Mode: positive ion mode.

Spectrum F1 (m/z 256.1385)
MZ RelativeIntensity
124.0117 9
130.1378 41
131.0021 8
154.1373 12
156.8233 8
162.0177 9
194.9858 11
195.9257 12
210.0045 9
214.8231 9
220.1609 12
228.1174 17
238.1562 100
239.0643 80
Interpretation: Mass differences fit HCl to 220.1609. No formula scored well. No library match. Elutes at 20.8 min. Collision energy 35.

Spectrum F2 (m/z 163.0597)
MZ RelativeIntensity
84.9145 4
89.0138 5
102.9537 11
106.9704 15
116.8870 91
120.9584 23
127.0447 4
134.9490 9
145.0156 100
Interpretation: Best ion formula, uncertain: C6H11O5+. A better scan would help confirm this. Much of the strong signal is not assigned to this ion. The spectrum may be mixed. Elutes at 21.4 min. Collision energy 35.

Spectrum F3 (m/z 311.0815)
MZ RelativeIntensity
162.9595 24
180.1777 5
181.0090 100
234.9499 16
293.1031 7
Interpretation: Best ion formula, uncertain: C12H15N4O4S+. A better scan would help confirm this. Much of the strong signal is not assigned to this ion. Elutes at 20.6 min. Collision energy 35.

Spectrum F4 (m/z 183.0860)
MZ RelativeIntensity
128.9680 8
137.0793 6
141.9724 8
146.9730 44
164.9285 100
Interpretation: Best ion formula, uncertain: C6H15O6+. Much of the strong signal is not assigned to this ion. Elutes at 23.2 min. Collision energy 35.

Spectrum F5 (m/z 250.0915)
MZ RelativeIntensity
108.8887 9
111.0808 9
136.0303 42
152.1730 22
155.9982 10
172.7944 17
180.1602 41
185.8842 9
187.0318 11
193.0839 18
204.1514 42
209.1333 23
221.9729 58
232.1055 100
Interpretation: No formula scored well. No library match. Elutes at 20.9 min. Collision energy 35.

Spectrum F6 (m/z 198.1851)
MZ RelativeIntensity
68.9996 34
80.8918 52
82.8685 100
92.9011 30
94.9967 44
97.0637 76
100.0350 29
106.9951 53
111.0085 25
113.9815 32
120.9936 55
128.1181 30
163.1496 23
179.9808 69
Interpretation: Best ion formula, uncertain: C12H24NO+. Much of the strong signal is not assigned to this ion. Elutes at 22.6 min. Collision energy 35.

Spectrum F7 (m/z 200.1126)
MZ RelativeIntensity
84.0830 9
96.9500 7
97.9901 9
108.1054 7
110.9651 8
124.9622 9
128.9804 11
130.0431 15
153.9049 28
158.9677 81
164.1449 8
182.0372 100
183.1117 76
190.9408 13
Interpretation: Best ion formula, uncertain: C6H18NO6+. This ion alone may not settle the call. Much of the strong signal is not assigned to this ion. Elutes at 23.2 min. Collision energy 35.

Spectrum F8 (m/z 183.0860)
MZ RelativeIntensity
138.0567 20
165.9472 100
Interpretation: Reads as inorganic or metal-containing ion. A better scan would help confirm this. The spectrum may be mixed. Elutes at 19.9 min. Collision energy 35.

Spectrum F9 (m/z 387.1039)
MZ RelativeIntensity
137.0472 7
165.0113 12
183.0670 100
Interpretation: Tentative formulas, best first: C19H20ClN4OS+ 0.26. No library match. Elutes at 20.8 min. Collision energy 35.

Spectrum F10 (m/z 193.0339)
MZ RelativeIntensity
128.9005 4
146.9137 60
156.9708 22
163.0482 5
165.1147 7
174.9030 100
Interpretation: Reads as inorganic or metal-containing ion. The spectrum may be mixed. Elutes at 21.0 min. Collision energy 35.

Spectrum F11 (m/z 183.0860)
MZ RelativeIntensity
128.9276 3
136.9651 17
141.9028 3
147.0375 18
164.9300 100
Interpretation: Best ion formula, uncertain: C6H15O6+. Much of the strong signal is not assigned to this ion. The spectrum may be mixed. Elutes at 20.4 min. Collision energy 35.

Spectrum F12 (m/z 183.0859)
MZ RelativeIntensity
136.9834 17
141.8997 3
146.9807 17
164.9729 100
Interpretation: Reads as inorganic or metal-containing ion. A better scan would help confirm this. The spectrum may be mixed. Elutes at 20.1 min. Collision energy 35.

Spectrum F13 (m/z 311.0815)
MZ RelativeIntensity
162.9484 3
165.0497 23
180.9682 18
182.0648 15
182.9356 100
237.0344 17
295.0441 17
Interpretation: Best ion formula, uncertain: C12H15N4O4S+. A better scan would help confirm this. Much of the strong signal is not assigned to this ion. Elutes at 20.7 min. Collision energy 35.

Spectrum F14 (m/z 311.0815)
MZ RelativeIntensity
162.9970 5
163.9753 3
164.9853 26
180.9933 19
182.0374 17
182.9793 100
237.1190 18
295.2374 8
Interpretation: Best ion formula, uncertain: C12H15N4O4S+. A better scan would help confirm this. Much of the strong signal is not assigned to this ion. Elutes at 20.7 min. Collision energy 35.

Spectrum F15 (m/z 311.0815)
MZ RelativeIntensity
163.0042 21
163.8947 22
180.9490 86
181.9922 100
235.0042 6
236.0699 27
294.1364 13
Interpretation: Best ion formula, uncertain: C12H15N4O4S+. A better scan would help confirm this. Elutes at 20.6 min. Collision energy 35.

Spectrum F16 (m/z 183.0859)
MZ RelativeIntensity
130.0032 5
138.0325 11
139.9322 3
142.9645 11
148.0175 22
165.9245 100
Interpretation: Best ion formula, uncertain: C6H15O6+. A better scan would help confirm this. Much of the strong signal is not assigned to this ion. The spectrum may be mixed. Elutes at 23.1 min. Collision energy 35.

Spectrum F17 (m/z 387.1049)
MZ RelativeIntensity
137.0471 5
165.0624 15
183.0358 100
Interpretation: No formula scored well. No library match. Elutes at 20.8 min. Collision energy 35.

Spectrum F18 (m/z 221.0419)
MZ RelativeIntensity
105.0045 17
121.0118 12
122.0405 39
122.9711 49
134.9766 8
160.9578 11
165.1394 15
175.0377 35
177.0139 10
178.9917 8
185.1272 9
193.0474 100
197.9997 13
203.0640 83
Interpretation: Mass differences fit CO to 193.0474, CH2O2 to 175.0377. No formula scored well. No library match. Elutes at 23.0 min. Collision energy 35.

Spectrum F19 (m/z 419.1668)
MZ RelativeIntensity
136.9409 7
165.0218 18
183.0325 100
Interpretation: Tentative formulas, best first: C18H31N2O5S2+ 0.18. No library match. Elutes at 20.7 min. Collision energy 35.

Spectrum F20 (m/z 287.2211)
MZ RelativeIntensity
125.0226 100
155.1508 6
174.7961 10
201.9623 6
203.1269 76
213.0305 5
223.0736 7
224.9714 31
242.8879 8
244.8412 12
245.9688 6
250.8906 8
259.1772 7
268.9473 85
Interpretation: Best ion formula, uncertain: C16H31O4+. Elutes at 22.0 min. Collision energy 35.

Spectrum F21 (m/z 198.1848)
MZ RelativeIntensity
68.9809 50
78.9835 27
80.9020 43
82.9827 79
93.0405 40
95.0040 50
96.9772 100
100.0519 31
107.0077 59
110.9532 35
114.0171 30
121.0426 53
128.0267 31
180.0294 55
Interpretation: Best ion formula, uncertain: C12H24NO+. Much of the strong signal is not assigned to this ion. The spectrum may be mixed. Elutes at 22.0 min. Collision energy 35.

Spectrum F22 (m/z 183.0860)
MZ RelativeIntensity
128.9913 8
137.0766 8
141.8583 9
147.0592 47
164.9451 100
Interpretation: Best ion formula, uncertain: C6H15O6+. Much of the strong signal is not assigned to this ion. The spectrum may be mixed. Elutes at 23.7 min. Collision energy 35.

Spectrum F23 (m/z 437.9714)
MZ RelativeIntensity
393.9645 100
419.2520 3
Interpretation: Reads as inorganic or metal-containing ion. Elutes at 21.0 min. Collision energy 35.

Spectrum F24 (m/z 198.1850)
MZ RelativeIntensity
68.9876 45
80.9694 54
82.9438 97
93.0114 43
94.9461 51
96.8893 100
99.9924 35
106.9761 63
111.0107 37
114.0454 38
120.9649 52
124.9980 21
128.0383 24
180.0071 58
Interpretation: Best ion formula, uncertain: C12H24NO+. Much of the strong signal is not assigned to this ion. The spectrum may be mixed. Elutes at 23.2 min. Collision energy 35.

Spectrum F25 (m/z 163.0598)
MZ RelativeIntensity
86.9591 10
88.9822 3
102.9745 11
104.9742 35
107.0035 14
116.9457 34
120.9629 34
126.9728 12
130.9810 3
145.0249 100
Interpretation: Best ion formula, uncertain: C6H11O5+. This ion alone may not settle the call. Much of the strong signal is not assigned to this ion. The spectrum may be mixed. Elutes at 22.5 min. Collision energy 35.

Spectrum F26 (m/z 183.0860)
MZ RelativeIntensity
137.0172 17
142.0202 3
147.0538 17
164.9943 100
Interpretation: Reads as inorganic or metal-containing ion. A better scan would help confirm this. The spectrum may be mixed. Elutes at 20.4 min. Collision energy 35.

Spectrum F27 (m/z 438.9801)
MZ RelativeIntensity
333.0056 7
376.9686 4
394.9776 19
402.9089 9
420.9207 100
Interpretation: Reads as inorganic or metal-containing ion. Elutes at 21.0 min. Collision energy 35.

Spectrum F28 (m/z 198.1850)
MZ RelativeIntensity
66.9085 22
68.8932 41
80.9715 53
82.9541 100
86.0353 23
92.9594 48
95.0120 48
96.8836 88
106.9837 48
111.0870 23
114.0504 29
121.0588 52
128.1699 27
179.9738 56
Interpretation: Best ion formula, uncertain: C12H24NO+. Much of the strong signal is not assigned to this ion. The spectrum may be mixed. Elutes at 21.4 min. Collision energy 35.

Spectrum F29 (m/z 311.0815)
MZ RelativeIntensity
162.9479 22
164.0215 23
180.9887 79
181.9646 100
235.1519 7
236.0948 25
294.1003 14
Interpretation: Best ion formula, uncertain: C12H15N4O4S+. A better scan would help confirm this. Much of the strong signal is not assigned to this ion. Elutes at 20.6 min. Collision energy 35.

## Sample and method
Listed for the study as a whole: Petroselinum crispum, blank sample
Instrument: LTQ-FT (Thermo Fisher Scientific)
This injection: organism: Petroselinum crispum; cultivar: Paramount; tissue: shoot; treatment: greenhouse grown, 15N labeled
Study: LC-MS analysis of parsley
Repository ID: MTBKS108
